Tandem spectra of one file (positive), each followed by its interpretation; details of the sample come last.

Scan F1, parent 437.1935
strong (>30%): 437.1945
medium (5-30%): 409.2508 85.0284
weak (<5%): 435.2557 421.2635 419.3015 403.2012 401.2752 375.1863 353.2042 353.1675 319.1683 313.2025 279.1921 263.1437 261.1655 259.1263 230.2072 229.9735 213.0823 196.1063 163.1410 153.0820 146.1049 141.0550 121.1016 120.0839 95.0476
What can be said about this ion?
Ion formula probably C24H30NaO6+. This scan alone may not settle the call. Elutes at 4.0 min.

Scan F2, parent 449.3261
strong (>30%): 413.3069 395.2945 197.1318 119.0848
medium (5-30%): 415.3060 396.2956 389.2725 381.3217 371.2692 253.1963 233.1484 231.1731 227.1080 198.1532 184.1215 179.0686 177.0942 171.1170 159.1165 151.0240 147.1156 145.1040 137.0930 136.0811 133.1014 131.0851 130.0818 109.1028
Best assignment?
Ion formula C27H45O5+; adduct and structure open. Elutes at 4.0 min.

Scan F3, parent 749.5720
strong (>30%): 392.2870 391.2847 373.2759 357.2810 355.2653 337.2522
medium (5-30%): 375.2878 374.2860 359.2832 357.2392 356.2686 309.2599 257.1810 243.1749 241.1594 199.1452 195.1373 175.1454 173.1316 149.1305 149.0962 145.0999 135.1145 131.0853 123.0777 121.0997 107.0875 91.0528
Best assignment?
Ion formula probably C48H77O6+. This scan alone may not settle the call. Elutes at 3.8 min.

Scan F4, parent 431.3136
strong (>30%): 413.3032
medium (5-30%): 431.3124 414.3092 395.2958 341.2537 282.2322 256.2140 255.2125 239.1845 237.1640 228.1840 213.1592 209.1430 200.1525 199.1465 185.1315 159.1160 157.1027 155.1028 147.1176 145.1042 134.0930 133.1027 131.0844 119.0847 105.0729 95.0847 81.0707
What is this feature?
Ion formula probably C27H43O4+. Estimated probability 0.79. Elutes at 3.5 min.
Assigned peaks: 95.0847 = C7H11+; 119.0847 = C9H11+; 131.0844 = C10H11+; 159.1160 = C12H15+; 185.1315 = C14H17+; 199.1465 = C15H19+; 237.1640 = C18H21+; 413.3032 = C27H41O3+ (H2O lost); 431.3124 = C27H43O4+ precursor

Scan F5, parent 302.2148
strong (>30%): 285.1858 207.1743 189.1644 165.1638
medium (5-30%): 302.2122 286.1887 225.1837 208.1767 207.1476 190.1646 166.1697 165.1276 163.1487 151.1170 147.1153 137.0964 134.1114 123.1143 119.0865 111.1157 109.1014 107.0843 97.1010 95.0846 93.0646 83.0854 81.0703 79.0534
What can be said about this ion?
By mass alone: 165.1638 C12H21+, 111.1157 C8H15+, 109.1014 C8H13+, 97.1010 C7H13+, 95.0846 C7H11+, 83.0854 C6H11+, 81.0703 C6H9+, 79.0534 C6H7+. Elutes at 3.7 min.

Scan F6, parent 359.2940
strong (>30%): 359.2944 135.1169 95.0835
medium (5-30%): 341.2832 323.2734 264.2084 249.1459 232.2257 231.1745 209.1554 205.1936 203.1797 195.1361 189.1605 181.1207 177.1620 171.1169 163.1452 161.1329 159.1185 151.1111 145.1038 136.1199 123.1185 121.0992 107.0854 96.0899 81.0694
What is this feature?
Ion formula C24H39O2+; adduct and structure open. Elutes at 3.8 min.

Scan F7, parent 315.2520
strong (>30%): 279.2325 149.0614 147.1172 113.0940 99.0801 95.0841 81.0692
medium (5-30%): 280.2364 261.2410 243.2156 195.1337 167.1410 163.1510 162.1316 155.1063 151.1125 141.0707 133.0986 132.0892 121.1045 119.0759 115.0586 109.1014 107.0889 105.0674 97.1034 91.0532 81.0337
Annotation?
Likely formula C18H34O4 ([M+H]+, ion C18H35O4+). Estimated probability 0.80. Elutes at 4.0 min.
Assigned peaks: 81.0337 = C5H5O+; 81.0692 = C6H9+; 91.0532 = C7H7+; 99.0801 = C6H11O+; 109.1014 = C8H13+; 147.1172 = C11H15+; 155.1063 = C9H15O2+; 261.2410 = C15H33O3+ (C3H2O lost); 279.2325 = C18H31O2+ (2 H2O lost)

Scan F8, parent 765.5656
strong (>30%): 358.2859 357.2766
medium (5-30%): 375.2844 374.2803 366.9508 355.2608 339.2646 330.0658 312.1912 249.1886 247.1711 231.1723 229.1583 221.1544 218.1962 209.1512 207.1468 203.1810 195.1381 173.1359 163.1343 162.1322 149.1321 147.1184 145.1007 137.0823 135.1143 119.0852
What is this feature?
Ion formula probably C48H77O7+. Estimated probability 0.52. Elutes at 3.8 min.
Assigned peaks: 119.0852 = C9H11+; 145.1007 = C11H13+; 149.1321 = C11H17+; 195.1381 = C12H19O2+; 229.1583 = C16H21O+; 231.1723 = C16H23O+; 355.2608 = C24H35O2+; 357.2766 = C24H37O2+; 358.2859 = C24H38O2+•

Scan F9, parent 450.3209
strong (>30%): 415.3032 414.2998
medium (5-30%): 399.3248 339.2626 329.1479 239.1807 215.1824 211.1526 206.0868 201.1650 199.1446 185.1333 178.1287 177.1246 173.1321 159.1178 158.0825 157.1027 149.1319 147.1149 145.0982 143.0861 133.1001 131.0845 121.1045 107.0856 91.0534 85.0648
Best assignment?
Likely glycodeoxycholic acid, CC(CCC(=O)NCC(=O)O)C1CCC2C3CCC4CC(O)CCC4(C)C3CC(O)C12C or a close isomer (C26H43NO5, [M+H]+). Estimated probability 0.89. Elutes at 3.6 min.
Structure candidates for C26H43NO5 [M+H]+, most likely first: glycodeoxycholic acid, CC(CCC(=O)NCC(=O)O)C1CCC2C3CCC4CC(O)CCC4(C)C3CC(O)C12C, p=38%; none of these, p=62%
Assigned peaks: 85.0648 = C5H9O+; 91.0534 = C7H7+; 107.0856 = C8H11+; 131.0845 = C10H11+; 133.1001 = C10H13+; 143.0861 = C11H11+; 149.1319 = C11H17+; 173.1321 = C13H17+; 414.2998 = C26H40NO3+ (2 H2O lost)

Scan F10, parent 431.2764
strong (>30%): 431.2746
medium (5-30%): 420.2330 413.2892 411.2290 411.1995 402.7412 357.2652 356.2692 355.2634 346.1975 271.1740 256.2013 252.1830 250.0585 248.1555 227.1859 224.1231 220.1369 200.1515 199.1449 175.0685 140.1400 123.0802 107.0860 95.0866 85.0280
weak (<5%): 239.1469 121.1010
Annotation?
Ion formula probably C24H40NaO5+. Elutes at 3.5 min.

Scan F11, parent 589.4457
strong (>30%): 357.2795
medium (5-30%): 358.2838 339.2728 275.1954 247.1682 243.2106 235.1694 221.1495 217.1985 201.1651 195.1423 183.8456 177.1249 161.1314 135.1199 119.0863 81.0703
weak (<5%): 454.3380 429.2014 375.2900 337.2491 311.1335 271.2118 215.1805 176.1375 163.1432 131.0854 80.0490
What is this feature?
Ion formula probably C36H61O6+. Estimated probability 0.89. Elutes at 3.6 min.
Assigned peaks: 81.0703 = C6H9+; 131.0854 = C10H11+; 161.1314 = C12H17+; 235.1694 = C15H23O2+; 243.2106 = C18H27+; 247.1682 = C16H23O2+; 357.2795 = C24H37O2+

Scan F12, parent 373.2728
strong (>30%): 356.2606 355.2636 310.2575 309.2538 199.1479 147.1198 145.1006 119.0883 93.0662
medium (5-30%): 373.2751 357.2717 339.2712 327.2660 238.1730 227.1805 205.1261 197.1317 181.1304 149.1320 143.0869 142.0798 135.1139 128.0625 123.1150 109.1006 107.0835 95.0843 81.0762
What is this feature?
Ion formula C24H37O3+; adduct and structure open. Some main peaks are unassigned, so the spectrum may be mixed. Elutes at 3.9 min.

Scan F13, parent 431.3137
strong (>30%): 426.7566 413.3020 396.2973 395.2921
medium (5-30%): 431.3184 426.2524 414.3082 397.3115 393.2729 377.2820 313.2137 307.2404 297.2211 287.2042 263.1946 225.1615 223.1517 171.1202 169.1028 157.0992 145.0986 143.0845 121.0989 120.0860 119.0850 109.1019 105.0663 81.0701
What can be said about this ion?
Ion formula C27H43O4+; adduct and structure open. Elutes at 3.9 min.

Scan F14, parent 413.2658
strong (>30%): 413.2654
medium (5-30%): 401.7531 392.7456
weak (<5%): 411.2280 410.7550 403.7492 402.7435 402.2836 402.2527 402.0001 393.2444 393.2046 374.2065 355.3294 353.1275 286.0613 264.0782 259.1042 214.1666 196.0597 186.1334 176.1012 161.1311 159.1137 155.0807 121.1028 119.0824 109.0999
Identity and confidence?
Ion formula probably C24H38NaO4+. This scan alone may not settle the call. Elutes at 3.9 min.

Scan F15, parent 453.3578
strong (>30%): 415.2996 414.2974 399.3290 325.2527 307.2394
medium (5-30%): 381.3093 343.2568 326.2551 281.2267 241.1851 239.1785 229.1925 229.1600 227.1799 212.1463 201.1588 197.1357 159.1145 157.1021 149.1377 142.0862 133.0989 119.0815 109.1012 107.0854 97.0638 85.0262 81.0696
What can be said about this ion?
Ion formula C27H49O5+; adduct and structure open. This scan alone may not settle the call. Some main peaks are unassigned, so the spectrum may be mixed. Elutes at 3.6 min.

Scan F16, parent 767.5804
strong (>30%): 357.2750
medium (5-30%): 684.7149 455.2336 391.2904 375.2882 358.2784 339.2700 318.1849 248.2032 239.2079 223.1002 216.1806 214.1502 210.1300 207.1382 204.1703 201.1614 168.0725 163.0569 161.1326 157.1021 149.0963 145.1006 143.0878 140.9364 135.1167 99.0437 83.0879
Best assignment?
Ion formula probably C48H79O7+. Some main peaks are unassigned, so the spectrum may be mixed. Elutes at 3.6 min.

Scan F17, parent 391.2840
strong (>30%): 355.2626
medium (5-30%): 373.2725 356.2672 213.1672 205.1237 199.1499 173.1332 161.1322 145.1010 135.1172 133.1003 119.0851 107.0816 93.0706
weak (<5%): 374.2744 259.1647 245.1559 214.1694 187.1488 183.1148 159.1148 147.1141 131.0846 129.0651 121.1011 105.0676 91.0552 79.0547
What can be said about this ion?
Likely cholic acid, CC(CCC(=O)O)C1CCC2C3C(O)CC4CC(O)CCC4(C)C3CC(O)C12C or a close isomer (C24H40O5, [M+H-H2O]+). Class: Steroids and steroid derivatives. Estimated probability 0.75. Elutes at 3.5 min.
Structure candidates, most likely first: cholic acid, CC(CCC(=O)O)C1CCC2C3C(O)CC4CC(O)CCC4(C)C3CC(O)C12C as [M+H-H2O]+, p=35%; CC(CCC(=O)O)C1CCC2C3CCC4CC(O)CCC4(C)C34OC4CC12C as [M+H]+, p=4%; 3beta-Hydroxy-11-oxo-5beta-cholan-24-oic Acid, CC(CCC(=O)O)C1CCC2C3CCC4CC(O)CCC4(C)C3C(=O)CC12C as [M+H]+, p=4%; CC(CCC(=O)O)C1CCC2C3C(O)CC4CC(O)CCC4(C)C3C(O)CC12C as [M+H-H2O]+, p=4%; 3alpha,12alpha,15alpha-Trihydroxy-5beta-cholan-24-oic Acid, CC(CCC(=O)O)C1CC(O)C2C3CCC4CC(O)CCC4(C)C3CC(O)C12C as [M+H-H2O]+, p=4%; none of these, p=49%
Assigned peaks: 93.0706 = C7H9+; 119.0851 = C9H11+; 121.1011 = C9H13+; 131.0846 = C10H11+; 133.1003 = C10H13+; 135.1172 = C10H15+; 145.1010 = C11H13+; 161.1322 = C12H17+; 355.2626 = C24H35O2+ (2 H2O lost); 373.2725 = C24H37O3+ (H2O lost)

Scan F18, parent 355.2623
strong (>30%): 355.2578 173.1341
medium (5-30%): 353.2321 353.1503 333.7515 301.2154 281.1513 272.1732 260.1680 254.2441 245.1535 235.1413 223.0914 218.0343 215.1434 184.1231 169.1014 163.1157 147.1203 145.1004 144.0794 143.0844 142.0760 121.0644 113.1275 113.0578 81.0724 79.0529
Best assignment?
By mass alone: 169.1014 C13H13+, 145.1004 C11H13+, 143.0844 C11H11+, 121.0644 C8H9O+. Elutes at 3.5 min.

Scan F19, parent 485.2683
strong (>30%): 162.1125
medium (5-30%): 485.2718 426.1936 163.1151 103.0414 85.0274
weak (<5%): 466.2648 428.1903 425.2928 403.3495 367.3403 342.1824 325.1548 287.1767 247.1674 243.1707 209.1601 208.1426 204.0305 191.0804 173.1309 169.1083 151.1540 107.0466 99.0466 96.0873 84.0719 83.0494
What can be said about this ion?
Neutral losses: C3H9N to 426.1936. By mass alone: 162.1125 C7H16NO3+, 85.0274 C4H5O2+. Elutes at 3.7 min.

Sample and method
Organism or sample type: Homo sapiens
Mass spectrometer: maXis
Clinical group: liver cirrhosis
Method: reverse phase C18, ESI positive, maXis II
Material: feces
Extract: methanol-water (1:1)
Title: twin study
